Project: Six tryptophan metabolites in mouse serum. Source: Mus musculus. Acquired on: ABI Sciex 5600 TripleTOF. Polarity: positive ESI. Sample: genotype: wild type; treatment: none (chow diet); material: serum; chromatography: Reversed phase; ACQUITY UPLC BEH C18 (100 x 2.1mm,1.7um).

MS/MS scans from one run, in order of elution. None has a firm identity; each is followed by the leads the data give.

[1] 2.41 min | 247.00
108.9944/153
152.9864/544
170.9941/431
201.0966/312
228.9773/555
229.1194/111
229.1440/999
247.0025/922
Likely inorganic or metal-containing ion. This scan alone may not settle the call. Estimated probability 0.78.

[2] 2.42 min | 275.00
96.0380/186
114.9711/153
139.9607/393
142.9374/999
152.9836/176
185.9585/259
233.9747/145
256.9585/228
Likely inorganic or metal-containing ion. This scan alone may not settle the call. Estimated probability 0.78.

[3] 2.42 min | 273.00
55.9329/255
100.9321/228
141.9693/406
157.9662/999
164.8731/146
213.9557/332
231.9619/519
Likely inorganic or metal-containing ion. Estimated probability 0.80.

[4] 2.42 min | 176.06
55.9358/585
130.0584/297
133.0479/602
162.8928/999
Likely inorganic or metal-containing ion. This scan alone may not settle the call. Estimated probability 0.78.

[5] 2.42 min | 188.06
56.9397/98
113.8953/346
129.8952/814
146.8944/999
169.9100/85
Likely inorganic or metal-containing ion. This scan alone may not settle the call. Estimated probability 0.78.

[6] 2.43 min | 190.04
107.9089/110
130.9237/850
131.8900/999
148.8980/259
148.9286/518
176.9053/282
Likely inorganic or metal-containing ion. This scan alone may not settle the call. Estimated probability 0.78.

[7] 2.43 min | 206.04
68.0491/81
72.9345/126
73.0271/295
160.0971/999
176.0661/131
Likely inorganic or metal-containing ion. This scan alone may not settle the call. Estimated probability 0.78.

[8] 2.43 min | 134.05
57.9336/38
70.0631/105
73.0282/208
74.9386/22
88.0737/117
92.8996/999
Likely inorganic or metal-containing ion. This scan alone may not settle the call. Estimated probability 0.78.
